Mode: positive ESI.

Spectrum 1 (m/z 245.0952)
mz[181.0983]=7, mz[154.0737]=3, mz[125.0709]=5 C6H9N2O+, mz[120.0808]=11 C8H10N+, mz[98.0603]=7 C5H8NO+,
mz[86.0963]=100 C5H12N+, mz[70.0649]=15 C4H8N+, mz[69.0699]=9 C5H9+, mz[52.9254]=3
Interpretation: Likely formula C10H16N2O3S ([M+H]+, ion C10H17N2O3S+). Class: Carboxylic acids and derivatives. The spectrum may be mixed. RT = 30 s CE 50.
Candidates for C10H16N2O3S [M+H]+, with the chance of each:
  Cyclo(L-Pro-OMet), C[S+]([O-])CCC1NC(=O)C2CCCN2C1=O, p=15%
  something else, p=85%

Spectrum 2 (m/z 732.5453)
mz[524.0364]=6, mz[177.1129]=6 C8H17O4+, mz[176.1657]=6, mz[166.1080]=5 C6H16NO4+, mz[133.0856]=32 C6H13O3+,
mz[117.0913]=8 C6H13O2+, mz[89.0596]=100 C4H9O2+, mz[87.0439]=13 C4H7O2+, mz[85.1012]=18 C6H13+
Interpretation: [M+NH4]+ of C36H74O13; a weak lead is CCCCCCCCCCCCOCCOCCOCCOCCOCCOCCOCCOCCOCCOCCOCCOCCO or something close to it. Class: Organooxygen compounds. RT = 45 s CE 50.
Candidates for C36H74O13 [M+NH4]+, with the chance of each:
  CCCCCCCCCCCCOCCOCCOCCOCCOCCOCCOCCOCCOCCOCCOCCOCCO, p=53%
  something else, p=47%

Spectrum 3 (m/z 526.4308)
mz[230.2827]=13, mz[227.1996]=24 C14H27O2+, mz[133.0861]=38, mz[117.9779]=14, mz[89.0594]=100,
mz[85.1011]=17 C6H13+, mz[71.0855]=40 C5H11+, mz[57.0699]=35 C4H9+
Interpretation: [M+NH4]+ of C27H56O8; a weak lead is CCCCCCCCCCCCCOCCOCCOCCOCCOCCOCCOCCO or something close to it. Class: Organooxygen compounds. RT = 46 s CE 50.
Candidates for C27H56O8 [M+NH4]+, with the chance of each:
  CCCCCCCCCCCCCOCCOCCOCCOCCOCCOCCOCCO, p=67%
  CC(C)CCCCCCCCCCOCCOCCOCCOCCOCCOCCOCCO, p=4%
  something else, p=29%

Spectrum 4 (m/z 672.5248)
mz[133.0859]=40 C6H13O3+, mz[97.1016]=14 C7H13+, mz[93.0712]=11, mz[89.0594]=100 C4H9O2+, mz[87.0440]=14 C4H7O2+,
mz[85.1010]=17 C6H13+, mz[71.0854]=26 C5H11+
Interpretation: [M+NH4]+ of C34H70O11; a weak lead is CCCCCCCCCCCCCCOCCOCCOCCOCCOCCOCCOCCOCCOCCOCCO or something close to it. Class: Organooxygen compounds. RT = 47 s CE 50.
Candidates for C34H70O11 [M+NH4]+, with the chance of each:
  CCCCCCCCCCCCCCOCCOCCOCCOCCOCCOCCOCCOCCOCCOCCO, p=58%
  something else, p=42%

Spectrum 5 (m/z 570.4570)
mz[430.1142]=15, mz[161.8980]=15, mz[154.9196]=18, mz[149.9590]=14, mz[133.0858]=38 C6H13O3+,
mz[103.0396]=16 C4H7O3+, mz[89.0597]=100 C4H9O2+, mz[86.0967]=21, mz[73.9839]=14, mz[71.0855]=23 C5H11+
Interpretation: Best ion formula, uncertain: C29H64NO9+. RT = 47 s CE 50.

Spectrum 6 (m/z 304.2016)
mz[304.2036]=6 precursor, mz[248.1400]=7 C13H18N3O2+, mz[212.2372]=23, mz[91.0541]=100 C7H7+, mz[58.0650]=37 C3H8N+
Interpretation: Likely formula C17H25N3O2 ([M+H]+, ion C17H26N3O2+). The spectrum may be mixed. RT = 47 s CE 50.

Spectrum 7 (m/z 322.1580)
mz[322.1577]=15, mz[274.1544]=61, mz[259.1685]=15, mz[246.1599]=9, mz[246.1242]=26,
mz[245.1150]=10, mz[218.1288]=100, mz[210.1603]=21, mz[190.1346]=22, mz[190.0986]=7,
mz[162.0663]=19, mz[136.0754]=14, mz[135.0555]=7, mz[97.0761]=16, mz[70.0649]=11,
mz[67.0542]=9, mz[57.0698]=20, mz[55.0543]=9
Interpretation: Precursor loses CH4S to 274.1544. Low-mass fragments fit 136.0754 C8H10NO+, 97.0761 C5H9N2+, 70.0649 C4H8N+, 67.0542 C5H7+, 57.0698 C4H9+, 55.0543 C4H7+. Ranked ion formulas (unconfirmed): C16H24N3O2S+, score 0.50. RT = 48 s CE 50.

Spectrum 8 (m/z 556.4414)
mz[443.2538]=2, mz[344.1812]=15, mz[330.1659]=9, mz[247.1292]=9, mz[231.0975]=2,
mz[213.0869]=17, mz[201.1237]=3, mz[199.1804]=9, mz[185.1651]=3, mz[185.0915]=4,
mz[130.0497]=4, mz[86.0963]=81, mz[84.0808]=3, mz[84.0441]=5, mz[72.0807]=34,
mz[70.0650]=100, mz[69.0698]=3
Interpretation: Ion formula C28H62NO9+; adduct and structure open. Class: Organooxygen compounds. A better scan would help confirm this. RT = 50 s CE 50.

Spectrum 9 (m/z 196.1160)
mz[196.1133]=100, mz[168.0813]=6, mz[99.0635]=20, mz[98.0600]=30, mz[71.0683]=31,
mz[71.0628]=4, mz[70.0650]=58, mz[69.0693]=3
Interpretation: Likely formula C10H14N2O2 ([M+H]+, ion C10H15N2O2+). The selected precursor is its M+1 isotope peak. RT = 56 s CE 50.

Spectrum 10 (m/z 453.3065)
mz[239.1759]=5 C13H23N2O2+, mz[223.1438]=41 C12H19N2O2+, mz[215.1380]=17 C10H19N2O3+, mz[211.1809]=13 C12H23N2O+, mz[195.1491]=32 C11H19N2O+,
mz[183.1858]=4, mz[167.1544]=46 C10H19N2+, mz[154.1604]=4, mz[124.8363]=3, mz[112.1120]=22 C7H14N+,
mz[100.1122]=4 C6H14N+, mz[98.0964]=100 C6H12N+, mz[86.0966]=10 C5H12N+, mz[84.0807]=27 C5H10N+, mz[70.0650]=94 C4H8N+,
mz[69.0696]=16 C5H9+, mz[56.0496]=13 C3H6N+, mz[55.0542]=4 C4H7+
Interpretation: Best ion formula, uncertain: C23H41N4O5+. RT = 94 s CE 50.

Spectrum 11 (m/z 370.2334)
mz[177.1038]=11, mz[157.0851]=9 C8H13O3+, mz[156.0804]=12 C11H10N+, mz[140.0704]=21 C7H10NO2+, mz[126.0549]=11 C6H8NO2+,
mz[112.1115]=13 C7H14N+, mz[112.0759]=59 C6H10NO+, mz[98.0967]=17 C6H12N+, mz[98.0599]=13 C5H8NO+, mz[86.0963]=16 C5H12N+,
mz[70.0650]=100 C4H8N+, mz[56.0494]=10 C3H6N+
Interpretation: Likely formula C18H31N3O5 ([M+H]+, ion C18H32N3O5+). RT = 96 s CE 50.

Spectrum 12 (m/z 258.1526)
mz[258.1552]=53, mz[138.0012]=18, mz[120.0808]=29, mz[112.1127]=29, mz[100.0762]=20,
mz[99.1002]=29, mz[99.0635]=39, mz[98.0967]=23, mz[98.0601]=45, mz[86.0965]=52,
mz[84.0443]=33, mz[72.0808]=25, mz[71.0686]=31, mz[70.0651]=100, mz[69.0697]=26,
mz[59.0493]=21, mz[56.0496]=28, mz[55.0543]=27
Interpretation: Likely formula C12H20N2O4 ([M+H]+, ion C12H21N2O4+). Class: Carboxylic acids and derivatives. The selected precursor is its M+1 isotope peak. RT = 101 s CE 50.

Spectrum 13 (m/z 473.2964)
mz[376.2242]=3, mz[245.1288]=4 C14H17N2O2+, mz[229.1541]=12 C11H21N2O3+, mz[217.1332]=10 C13H17N2O+, mz[120.0806]=12 C8H10N+,
mz[98.0601]=3, mz[86.0964]=21 C5H12N+, mz[72.0808]=3, mz[70.0650]=100 C4H8N+
Interpretation: Likely formula C22H40N4O7 ([M+H]+, ion C22H41N4O7+). The spectrum may be mixed. RT = 120 s CE 50.

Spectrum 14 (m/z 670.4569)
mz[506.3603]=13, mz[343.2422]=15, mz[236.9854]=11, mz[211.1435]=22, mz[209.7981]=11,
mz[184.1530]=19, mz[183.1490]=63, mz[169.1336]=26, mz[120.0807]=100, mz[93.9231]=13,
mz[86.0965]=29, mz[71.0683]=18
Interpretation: Best ion formula, uncertain: C33H61N6O8+. The selected precursor is its M+1 isotope peak. RT = 136 s CE 50.

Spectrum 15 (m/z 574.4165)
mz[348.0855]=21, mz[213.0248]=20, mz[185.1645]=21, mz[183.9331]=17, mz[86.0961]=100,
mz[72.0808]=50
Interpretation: Low-mass fragments fit 86.0961 C5H12N+, 72.0808 C4H10N+. Commonly read as 86.0961 (leucine or isoleucine immonium), though other structures fit. RT = 157 s CE 50.

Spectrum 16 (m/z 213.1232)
mz[213.1237]=2 precursor, mz[185.1641]=3, mz[86.0963]=100 C5H12N+, mz[84.0445]=2, mz[72.0807]=70 C4H10N+,
mz[70.0650]=14 C4H8N+, mz[69.0698]=9 C5H9+, mz[68.0494]=2, mz[58.0651]=5 C3H8N+, mz[55.0540]=8 C4H7+
Interpretation: Likely formula C10H16N2O3 ([M+H]+, ion C10H17N2O3+). Class: Carboxylic acids and derivatives. The spectrum may be mixed. RT = 210 s CE 50.
Candidates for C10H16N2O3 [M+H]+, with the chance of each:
  Pro-Pro, O=C(O)C1CCCN1C(=O)C1CCCN1, p=47%
  something else, p=53%

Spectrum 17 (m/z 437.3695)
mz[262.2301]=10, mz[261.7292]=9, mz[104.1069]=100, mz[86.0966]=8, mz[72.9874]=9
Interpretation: Low-mass fragments fit 104.1069 C5H14NO+, 86.0966 C5H12N+. Commonly read as 104.1069 (choline), though other structures fit. RT = 211 s CE 50.

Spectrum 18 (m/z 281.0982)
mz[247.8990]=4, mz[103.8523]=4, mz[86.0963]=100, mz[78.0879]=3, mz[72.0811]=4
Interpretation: Ranked ion formulas (unconfirmed): C10H21N2O3S2+, score 0.13. RT = 214 s CE 50.

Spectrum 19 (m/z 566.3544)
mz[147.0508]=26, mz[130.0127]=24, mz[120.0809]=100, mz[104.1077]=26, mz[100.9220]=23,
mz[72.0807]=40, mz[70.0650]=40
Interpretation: Low-mass fragments fit 120.0809 C8H10N+, 72.0807 C4H10N+, 70.0650 C4H8N+. Commonly read as 120.0809 (phenylalanine immonium), 70.0650 (proline immonium), though other structures fit. RT = 215 s CE 50.

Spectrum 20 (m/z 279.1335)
mz[120.0807]=41 C8H10N+, mz[114.8790]=2, mz[103.0541]=3, mz[86.0963]=34 C5H12N+, mz[70.0650]=100 C4H8N+
Interpretation: Best ion formula, uncertain: C14H19N2O4+. Class: Carboxylic acids and derivatives. The spectrum may be mixed. RT = 222 s CE 50.
Candidates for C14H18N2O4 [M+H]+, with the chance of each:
  prolyltyrosine, O=C(O)C(Cc1ccc(O)cc1)NC(=O)C1CCCN1, p=44%
  something else, p=56%

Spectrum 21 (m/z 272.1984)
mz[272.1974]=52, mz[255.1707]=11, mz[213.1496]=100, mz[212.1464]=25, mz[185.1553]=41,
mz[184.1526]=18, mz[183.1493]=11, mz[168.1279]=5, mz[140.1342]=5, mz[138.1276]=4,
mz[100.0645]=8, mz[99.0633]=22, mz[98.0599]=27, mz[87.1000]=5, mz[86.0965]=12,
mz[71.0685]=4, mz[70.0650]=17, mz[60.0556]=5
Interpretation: Low-mass fragments fit 98.0599 C5H8NO+, 86.0965 C5H12N+, 70.0650 C4H8N+. Commonly read as 70.0650 (proline immonium), though other structures fit. RT = 222 s CE 50.

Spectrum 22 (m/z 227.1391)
mz[227.1396]=37 precursor, mz[210.1319]=42, mz[181.1340]=34 C10H17N2O+, mz[153.1389]=31 C9H17N2+, mz[126.0749]=15,
mz[125.0705]=22 C6H9N2O+, mz[124.1120]=17 C8H14N+, mz[113.0710]=18 C5H9N2O+, mz[86.0965]=71 C5H12N+, mz[86.0601]=16 C4H8NO+,
mz[84.0807]=19 C5H10N+, mz[84.0445]=19 C4H6NO+, mz[82.0651]=20 C5H8N+, mz[72.0805]=19 C4H10N+, mz[70.0650]=100 C4H8N+,
mz[69.0700]=21 C5H9+, mz[68.0495]=30 C4H6N+, mz[58.0652]=36 C3H8N+
Interpretation: Likely formula C11H18N2O3 ([M+H]+, ion C11H19N2O3+). Class: Carboxylic acids and derivatives. RT = 233 s CE 50.
Candidates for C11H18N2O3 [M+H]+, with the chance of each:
  CCC(C)C1NC(=O)C2C(O)CCN2C1=O, p=8%
  CCC(C)C1NC(=O)C2CCC(O)N2C1=O, p=5%
  cyclo(2-Hydroxy-Pro-Leu), CC(C)CC1NC(=O)C2(O)CCCN2C1=O, p=4%
  Staphyloamide A, CCC(C)C1NC(=O)C2(O)CCCN2C1=O, p=4%
  CC(C)CC1NC(=O)C2C(O)CCN2C1=O, p=3%
  something else, p=76%

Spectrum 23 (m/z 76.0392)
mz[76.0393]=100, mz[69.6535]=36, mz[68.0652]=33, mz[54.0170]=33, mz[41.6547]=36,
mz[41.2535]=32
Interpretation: Best ion formula, uncertain: C2H6NO2+. A better scan would help confirm this. Much of the strong signal is not assigned to this ion. RT = 234 s CE 50.

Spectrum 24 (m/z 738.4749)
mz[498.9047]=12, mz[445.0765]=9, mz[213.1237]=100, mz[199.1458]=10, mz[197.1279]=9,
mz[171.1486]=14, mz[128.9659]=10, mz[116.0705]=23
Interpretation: Low-mass fragments fit 171.1486 C9H19N2O+, 116.0705 C5H10NO2+. RT = 241 s CE 50.

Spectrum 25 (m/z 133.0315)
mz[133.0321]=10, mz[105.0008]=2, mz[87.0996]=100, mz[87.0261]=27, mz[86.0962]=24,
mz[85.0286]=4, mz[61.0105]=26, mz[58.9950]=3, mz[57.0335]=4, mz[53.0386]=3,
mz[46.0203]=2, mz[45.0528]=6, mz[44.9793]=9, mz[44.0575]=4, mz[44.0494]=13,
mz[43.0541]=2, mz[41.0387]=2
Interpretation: No annotation. The spectrum may be mixed. RT = 245 s CE 50.

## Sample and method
Organism or sample type: Escherichia coli
Acquired on: Thermo Orbitrap Exploris 240
Time: 2 h
Strain: clinical isolate
Dose: 4x MIC
Material: culture supernatant
Dataset: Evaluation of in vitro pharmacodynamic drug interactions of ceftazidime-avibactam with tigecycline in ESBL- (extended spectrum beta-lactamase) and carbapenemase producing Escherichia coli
